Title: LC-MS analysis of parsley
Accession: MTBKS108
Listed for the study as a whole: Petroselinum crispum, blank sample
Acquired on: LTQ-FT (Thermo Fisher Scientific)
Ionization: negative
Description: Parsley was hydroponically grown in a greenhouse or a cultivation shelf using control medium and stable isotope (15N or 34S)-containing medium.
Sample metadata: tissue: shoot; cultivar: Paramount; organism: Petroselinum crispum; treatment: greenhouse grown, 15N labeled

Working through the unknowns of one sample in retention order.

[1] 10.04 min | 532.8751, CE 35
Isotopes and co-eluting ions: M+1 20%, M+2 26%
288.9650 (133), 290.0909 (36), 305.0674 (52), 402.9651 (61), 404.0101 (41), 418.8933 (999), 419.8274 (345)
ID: Likely inorganic or metal-containing ion.

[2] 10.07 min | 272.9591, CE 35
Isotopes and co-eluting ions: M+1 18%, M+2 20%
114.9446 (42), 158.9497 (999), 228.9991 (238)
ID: Likely inorganic or metal-containing ion. A better scan would help confirm this.

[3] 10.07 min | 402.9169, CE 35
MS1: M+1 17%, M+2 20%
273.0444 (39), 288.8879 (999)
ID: Likely inorganic or metal-containing ion. A better scan would help confirm this.

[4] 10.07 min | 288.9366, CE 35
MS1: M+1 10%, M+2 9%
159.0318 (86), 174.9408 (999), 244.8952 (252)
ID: Likely inorganic or metal-containing ion.

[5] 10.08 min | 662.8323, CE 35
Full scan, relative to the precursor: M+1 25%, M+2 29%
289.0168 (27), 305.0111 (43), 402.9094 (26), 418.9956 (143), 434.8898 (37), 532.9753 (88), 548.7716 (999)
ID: Likely inorganic or metal-containing ion.

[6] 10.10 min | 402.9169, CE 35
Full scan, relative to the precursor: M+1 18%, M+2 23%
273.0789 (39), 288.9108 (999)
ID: Likely inorganic or metal-containing ion. A better scan would help confirm this.

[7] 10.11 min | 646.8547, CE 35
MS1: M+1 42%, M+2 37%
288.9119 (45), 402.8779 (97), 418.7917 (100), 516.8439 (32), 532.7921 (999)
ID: Likely inorganic or metal-containing ion.

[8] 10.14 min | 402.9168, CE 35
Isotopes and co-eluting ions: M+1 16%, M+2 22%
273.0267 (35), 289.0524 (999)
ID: Likely inorganic or metal-containing ion. A better scan would help confirm this.

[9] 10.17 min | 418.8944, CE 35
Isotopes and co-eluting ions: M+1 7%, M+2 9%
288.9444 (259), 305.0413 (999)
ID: Likely inorganic or metal-containing ion. A better scan would help confirm this.

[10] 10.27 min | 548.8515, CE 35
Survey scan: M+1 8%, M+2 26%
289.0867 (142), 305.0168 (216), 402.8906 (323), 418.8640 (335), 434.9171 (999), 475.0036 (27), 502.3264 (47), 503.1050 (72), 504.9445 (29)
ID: Likely inorganic or metal-containing ion. A better scan would help confirm this.

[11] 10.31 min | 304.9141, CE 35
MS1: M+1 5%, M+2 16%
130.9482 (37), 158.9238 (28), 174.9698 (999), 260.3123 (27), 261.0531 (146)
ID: Likely inorganic or metal-containing ion.

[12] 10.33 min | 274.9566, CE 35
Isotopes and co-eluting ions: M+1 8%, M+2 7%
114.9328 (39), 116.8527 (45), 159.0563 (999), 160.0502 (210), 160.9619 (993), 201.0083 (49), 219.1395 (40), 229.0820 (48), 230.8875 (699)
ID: Likely inorganic or metal-containing ion. A better scan would help confirm this.

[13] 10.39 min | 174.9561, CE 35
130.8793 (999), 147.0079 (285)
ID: Likely inorganic or metal-containing ion. A better scan would help confirm this.

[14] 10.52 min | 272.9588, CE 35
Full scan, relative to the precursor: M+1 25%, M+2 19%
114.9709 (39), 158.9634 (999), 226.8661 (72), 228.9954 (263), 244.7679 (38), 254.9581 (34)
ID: Likely inorganic or metal-containing ion.

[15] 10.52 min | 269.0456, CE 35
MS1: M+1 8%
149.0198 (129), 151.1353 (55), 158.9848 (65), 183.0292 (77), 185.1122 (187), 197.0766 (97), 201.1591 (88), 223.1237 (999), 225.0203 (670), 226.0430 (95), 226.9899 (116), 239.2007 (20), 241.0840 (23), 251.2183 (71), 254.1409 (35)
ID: Tentative composition C15H9O5-. A better scan would help confirm this. Some main peaks are unassigned, so the spectrum may be mixed.

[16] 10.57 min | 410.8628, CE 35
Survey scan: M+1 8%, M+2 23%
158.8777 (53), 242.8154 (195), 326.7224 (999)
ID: Likely inorganic or metal-containing ion.

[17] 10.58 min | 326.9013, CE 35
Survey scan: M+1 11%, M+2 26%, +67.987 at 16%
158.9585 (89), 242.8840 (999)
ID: Likely inorganic or metal-containing ion.

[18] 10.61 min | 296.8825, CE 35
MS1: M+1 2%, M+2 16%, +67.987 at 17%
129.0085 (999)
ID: Likely inorganic or metal-containing ion. A better scan would help confirm this.

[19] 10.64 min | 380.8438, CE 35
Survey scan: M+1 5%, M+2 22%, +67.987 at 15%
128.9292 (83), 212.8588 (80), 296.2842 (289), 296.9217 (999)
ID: Likely inorganic or metal-containing ion.
